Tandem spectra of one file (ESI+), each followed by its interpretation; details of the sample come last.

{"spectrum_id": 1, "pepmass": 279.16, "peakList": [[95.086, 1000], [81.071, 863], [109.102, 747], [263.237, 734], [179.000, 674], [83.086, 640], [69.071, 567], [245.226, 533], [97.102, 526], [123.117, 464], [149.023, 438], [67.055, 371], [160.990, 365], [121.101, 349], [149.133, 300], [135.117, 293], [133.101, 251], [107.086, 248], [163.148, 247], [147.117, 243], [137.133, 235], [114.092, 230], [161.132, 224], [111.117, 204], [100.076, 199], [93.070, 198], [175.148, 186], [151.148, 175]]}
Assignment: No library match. No formula scored well. Low-mass fragments fit 151.148 C11H19+, 149.133 C11H17+, 147.117 C11H15+, 137.133 C10H17+, 135.117 C10H15+, 123.117 C9H15+, 121.101 C9H13+, 114.092 C6H12NO+, 111.117 C8H15+, 109.102 C8H13+, 107.086 C8H11+, 100.076 C5H10NO+, 97.102 C7H13+, 95.086 C7H11+, 93.070 C7H9+, 83.086 C6H11+, 81.071 C6H9+, 69.071 C5H9+, 67.055 C5H7+. Retention time: 1909 s.

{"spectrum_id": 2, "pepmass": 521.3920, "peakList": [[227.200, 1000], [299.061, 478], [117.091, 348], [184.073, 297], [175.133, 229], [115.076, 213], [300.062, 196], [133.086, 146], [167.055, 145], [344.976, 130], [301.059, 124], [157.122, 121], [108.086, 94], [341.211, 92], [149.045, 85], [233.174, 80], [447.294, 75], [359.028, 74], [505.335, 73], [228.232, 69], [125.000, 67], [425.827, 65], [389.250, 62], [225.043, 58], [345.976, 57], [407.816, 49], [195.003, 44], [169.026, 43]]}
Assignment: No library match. No formula scored well. Low-mass fragments fit 117.091 C6H13O2+, 115.076 C6H11O2+. Retention time: 1910 s.

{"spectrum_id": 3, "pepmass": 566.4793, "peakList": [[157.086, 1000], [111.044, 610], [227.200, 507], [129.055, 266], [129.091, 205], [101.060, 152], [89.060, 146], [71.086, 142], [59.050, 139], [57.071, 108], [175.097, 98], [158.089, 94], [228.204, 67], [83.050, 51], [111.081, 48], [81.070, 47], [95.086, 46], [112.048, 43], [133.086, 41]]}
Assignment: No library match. No formula scored well. Low-mass fragments fit 129.091 C7H13O2+, 129.055 C6H9O3+, 111.044 C6H7O2+, 101.060 C5H9O2+, 89.060 C4H9O2+, 83.050 C5H7O+, 71.086 C5H11+, 59.050 C3H7O+, 57.071 C4H9+. Retention time: 1913 s.

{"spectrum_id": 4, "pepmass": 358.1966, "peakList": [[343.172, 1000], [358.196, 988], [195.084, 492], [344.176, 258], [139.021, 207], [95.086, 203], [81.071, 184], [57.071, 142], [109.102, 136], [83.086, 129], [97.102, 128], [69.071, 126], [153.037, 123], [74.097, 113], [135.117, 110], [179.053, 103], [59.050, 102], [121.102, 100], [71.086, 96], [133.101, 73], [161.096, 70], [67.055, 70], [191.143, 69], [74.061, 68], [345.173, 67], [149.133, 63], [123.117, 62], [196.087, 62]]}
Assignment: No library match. No formula scored well. Low-mass fragments fit 149.133 C11H17+, 135.117 C10H15+, 123.117 C9H15+, 121.102 C9H13+, 109.102 C8H13+, 97.102 C7H13+, 95.086 C7H11+, 83.086 C6H11+, 81.071 C6H9+, 74.097 C4H12N+, 74.061 C3H8NO+, 71.086 C5H11+, 69.071 C5H9+, 67.055 C5H7+, 59.050 C3H7O+. Retention time: 1915 s.

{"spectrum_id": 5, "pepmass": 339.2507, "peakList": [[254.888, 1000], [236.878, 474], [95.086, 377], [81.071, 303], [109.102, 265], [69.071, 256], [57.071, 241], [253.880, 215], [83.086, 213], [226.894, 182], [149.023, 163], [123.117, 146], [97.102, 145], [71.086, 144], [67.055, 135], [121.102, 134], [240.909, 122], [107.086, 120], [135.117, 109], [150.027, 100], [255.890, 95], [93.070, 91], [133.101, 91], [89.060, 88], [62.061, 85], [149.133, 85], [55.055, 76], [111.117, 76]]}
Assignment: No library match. No formula scored well. Low-mass fragments fit 135.117 C10H15+, 123.117 C9H15+, 121.102 C9H13+, 111.117 C8H15+, 109.102 C8H13+, 107.086 C8H11+, 97.102 C7H13+, 95.086 C7H11+, 93.070 C7H9+, 89.060 C4H9O2+, 83.086 C6H11+, 81.071 C6H9+, 71.086 C5H11+, 69.071 C5H9+, 67.055 C5H7+. Retention time: 1912 s.

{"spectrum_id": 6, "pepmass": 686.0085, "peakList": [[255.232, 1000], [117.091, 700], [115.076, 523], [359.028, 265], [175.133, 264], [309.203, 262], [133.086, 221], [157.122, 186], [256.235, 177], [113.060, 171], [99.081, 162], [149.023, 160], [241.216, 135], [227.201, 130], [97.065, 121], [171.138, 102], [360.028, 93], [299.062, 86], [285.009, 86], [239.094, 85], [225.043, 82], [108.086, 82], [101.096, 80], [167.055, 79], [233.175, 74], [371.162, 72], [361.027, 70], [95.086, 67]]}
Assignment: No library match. No formula scored well. Low-mass fragments fit 117.091 C6H13O2+, 115.076 C6H11O2+, 113.060 C6H9O2+, 101.096 C6H13O+, 99.081 C6H11O+, 97.065 C6H9O+, 95.086 C7H11+. Retention time: 1909 s.

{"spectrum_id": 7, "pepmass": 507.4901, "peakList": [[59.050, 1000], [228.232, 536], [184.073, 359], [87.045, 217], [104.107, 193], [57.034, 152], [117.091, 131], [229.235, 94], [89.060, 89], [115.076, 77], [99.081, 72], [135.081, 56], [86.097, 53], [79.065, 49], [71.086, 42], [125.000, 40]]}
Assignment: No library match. No formula scored well. Low-mass fragments fit 117.091 C6H13O2+, 115.076 C6H11O2+, 104.107 C5H14NO+, 99.081 C6H11O+, 89.060 C4H9O2+, 87.045 C4H7O2+, 86.097 C5H12N+, 59.050 C3H7O+. Possible markers: 104.107 (choline). Retention time: 1914 s.

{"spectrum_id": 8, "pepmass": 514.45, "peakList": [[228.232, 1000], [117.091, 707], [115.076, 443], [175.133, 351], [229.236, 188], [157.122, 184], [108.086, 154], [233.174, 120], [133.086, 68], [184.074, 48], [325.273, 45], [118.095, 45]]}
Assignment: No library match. No formula scored well. Low-mass fragments fit 117.091 C6H13O2+, 115.076 C6H11O2+. Retention time: 1911 s.

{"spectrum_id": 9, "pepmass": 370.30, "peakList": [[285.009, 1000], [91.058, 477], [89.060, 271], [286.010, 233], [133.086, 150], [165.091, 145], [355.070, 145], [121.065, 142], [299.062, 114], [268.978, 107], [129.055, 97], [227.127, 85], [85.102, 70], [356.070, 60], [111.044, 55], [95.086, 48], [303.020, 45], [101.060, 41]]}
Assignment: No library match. No formula scored well. Low-mass fragments fit 129.055 C6H9O3+, 121.065 C8H9O+, 111.044 C6H7O2+, 89.060 C4H9O2+, 85.102 C6H13+. Possible markers: 89.060 (polyethylene glycol unit). Retention time: 1914 s.

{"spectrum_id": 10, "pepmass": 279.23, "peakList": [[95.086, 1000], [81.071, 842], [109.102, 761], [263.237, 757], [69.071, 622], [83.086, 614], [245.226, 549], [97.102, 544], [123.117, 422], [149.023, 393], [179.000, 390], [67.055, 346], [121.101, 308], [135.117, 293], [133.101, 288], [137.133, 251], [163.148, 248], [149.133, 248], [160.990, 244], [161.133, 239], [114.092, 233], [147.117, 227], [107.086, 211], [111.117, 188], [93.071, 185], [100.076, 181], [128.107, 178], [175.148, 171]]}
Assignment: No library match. No formula scored well. Low-mass fragments fit 161.133 C12H17+, 149.133 C11H17+, 137.133 C10H17+, 135.117 C10H15+, 111.117 C8H15+, 97.102 C7H13+, 83.086 C6H11+, 69.071 C5H9+, 67.055 C5H7+. Retention time: 1915 s.

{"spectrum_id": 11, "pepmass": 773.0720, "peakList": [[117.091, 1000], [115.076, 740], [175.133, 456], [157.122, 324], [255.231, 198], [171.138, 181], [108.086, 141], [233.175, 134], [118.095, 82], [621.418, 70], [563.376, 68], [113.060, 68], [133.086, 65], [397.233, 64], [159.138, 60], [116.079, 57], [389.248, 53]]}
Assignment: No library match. No formula scored well. Low-mass fragments fit 117.091 C6H13O2+, 115.076 C6H11O2+, 113.060 C6H9O2+. Retention time: 1909 s.

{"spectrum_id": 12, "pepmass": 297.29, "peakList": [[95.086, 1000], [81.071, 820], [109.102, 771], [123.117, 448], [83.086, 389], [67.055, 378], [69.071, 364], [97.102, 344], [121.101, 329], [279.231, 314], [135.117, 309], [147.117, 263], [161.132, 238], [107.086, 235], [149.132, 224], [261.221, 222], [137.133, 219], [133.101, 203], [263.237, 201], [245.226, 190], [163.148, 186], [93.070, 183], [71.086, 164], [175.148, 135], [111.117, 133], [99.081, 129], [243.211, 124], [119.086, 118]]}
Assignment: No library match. No formula scored well. Low-mass fragments fit 137.133 C10H17+, 123.117 C9H15+, 111.117 C8H15+, 109.102 C8H13+, 99.081 C6H11O+, 97.102 C7H13+, 95.086 C7H11+, 93.070 C7H9+, 83.086 C6H11+, 81.071 C6H9+, 71.086 C5H11+, 69.071 C5H9+, 67.055 C5H7+. Retention time: 1913 s.

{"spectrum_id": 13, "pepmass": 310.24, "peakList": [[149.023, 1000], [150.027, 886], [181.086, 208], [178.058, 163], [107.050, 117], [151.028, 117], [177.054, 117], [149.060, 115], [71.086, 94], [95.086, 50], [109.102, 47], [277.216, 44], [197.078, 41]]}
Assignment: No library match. No formula scored well. Low-mass fragments fit 107.050 C7H7O+, 95.086 C7H11+, 71.086 C5H11+. Retention time: 1910 s.

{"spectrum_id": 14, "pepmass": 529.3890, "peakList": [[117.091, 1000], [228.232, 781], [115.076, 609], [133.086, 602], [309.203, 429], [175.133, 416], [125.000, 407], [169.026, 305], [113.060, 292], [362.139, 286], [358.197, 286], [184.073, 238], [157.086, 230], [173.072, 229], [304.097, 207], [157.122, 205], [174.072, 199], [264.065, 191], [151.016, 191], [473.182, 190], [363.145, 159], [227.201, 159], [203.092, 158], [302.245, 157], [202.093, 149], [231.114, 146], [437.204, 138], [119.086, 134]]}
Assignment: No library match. No formula scored well. Low-mass fragments fit 119.086 C9H11+, 117.091 C6H13O2+, 115.076 C6H11O2+, 113.060 C6H9O2+. Retention time: 1914 s.

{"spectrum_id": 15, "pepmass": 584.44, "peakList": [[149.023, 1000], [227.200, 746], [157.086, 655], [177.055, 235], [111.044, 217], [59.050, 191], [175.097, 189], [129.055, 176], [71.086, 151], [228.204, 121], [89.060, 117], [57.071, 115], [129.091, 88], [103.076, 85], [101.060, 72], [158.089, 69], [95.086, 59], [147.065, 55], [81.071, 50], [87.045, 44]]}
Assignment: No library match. No formula scored well. Low-mass fragments fit 129.091 C7H13O2+, 129.055 C6H9O3+, 111.044 C6H7O2+, 103.076 C5H11O2+, 101.060 C5H9O2+, 95.086 C7H11+, 89.060 C4H9O2+, 81.071 C6H9+, 71.086 C5H11+, 59.050 C3H7O+, 57.071 C4H9+. Retention time: 1916 s.

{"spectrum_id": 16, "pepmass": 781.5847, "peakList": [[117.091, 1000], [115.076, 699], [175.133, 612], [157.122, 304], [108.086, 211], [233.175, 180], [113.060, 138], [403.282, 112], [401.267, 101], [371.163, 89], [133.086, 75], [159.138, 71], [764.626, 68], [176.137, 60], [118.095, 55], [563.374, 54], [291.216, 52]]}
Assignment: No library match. No formula scored well. Low-mass fragments fit 159.138 C9H19O2+, 117.091 C6H13O2+, 115.076 C6H11O2+, 113.060 C6H9O2+. Retention time: 1916 s.

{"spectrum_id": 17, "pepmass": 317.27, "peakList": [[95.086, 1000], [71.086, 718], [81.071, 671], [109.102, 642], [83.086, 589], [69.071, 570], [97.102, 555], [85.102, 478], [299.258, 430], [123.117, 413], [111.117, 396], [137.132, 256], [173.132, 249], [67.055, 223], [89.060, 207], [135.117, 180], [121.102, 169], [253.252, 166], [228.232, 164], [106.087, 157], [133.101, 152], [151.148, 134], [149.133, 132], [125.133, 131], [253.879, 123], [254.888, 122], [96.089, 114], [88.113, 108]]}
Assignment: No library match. No formula scored well. Low-mass fragments fit 125.133 C9H17+, 111.117 C8H15+, 109.102 C8H13+, 106.087 C4H12NO2+, 97.102 C7H13+, 95.086 C7H11+, 89.060 C4H9O2+, 88.113 C5H14N+, 85.102 C6H13+, 83.086 C6H11+, 81.071 C6H9+, 71.086 C5H11+, 69.071 C5H9+, 67.055 C5H7+. Possible markers: 89.060 (polyethylene glycol unit). Retention time: 1910 s.

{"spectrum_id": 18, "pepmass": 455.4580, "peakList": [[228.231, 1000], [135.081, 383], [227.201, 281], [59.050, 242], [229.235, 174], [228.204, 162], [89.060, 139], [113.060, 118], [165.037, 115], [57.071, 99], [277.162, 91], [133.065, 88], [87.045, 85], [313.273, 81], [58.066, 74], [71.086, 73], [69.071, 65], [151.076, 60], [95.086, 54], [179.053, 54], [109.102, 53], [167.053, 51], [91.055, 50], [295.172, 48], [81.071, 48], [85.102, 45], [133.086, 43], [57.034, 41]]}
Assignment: The ion at 228.231 would be the monomer if this is a proton-bound dimer. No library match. No formula scored well. Low-mass fragments fit 135.081 C9H11O+, 113.060 C6H9O2+, 109.102 C8H13+, 95.086 C7H11+, 91.055 C7H7+, 89.060 C4H9O2+, 87.045 C4H7O2+, 71.086 C5H11+, 69.071 C5H9+, 59.050 C3H7O+. Retention time: 1914 s.

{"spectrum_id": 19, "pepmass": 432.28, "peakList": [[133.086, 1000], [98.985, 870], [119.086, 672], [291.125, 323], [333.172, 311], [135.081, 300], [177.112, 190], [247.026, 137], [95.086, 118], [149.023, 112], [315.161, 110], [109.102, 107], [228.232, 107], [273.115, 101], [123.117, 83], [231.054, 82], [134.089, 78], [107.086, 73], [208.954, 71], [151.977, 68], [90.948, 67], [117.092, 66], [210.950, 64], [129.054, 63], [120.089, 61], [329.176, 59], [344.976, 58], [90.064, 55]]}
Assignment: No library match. No formula scored well. Low-mass fragments fit 123.117 C9H15+, 119.086 C9H11+, 117.092 C6H13O2+, 109.102 C8H13+, 107.086 C8H11+, 95.086 C7H11+. Retention time: 1917 s.

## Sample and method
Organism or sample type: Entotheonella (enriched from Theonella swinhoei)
Instrument: Q Exactive
Preparation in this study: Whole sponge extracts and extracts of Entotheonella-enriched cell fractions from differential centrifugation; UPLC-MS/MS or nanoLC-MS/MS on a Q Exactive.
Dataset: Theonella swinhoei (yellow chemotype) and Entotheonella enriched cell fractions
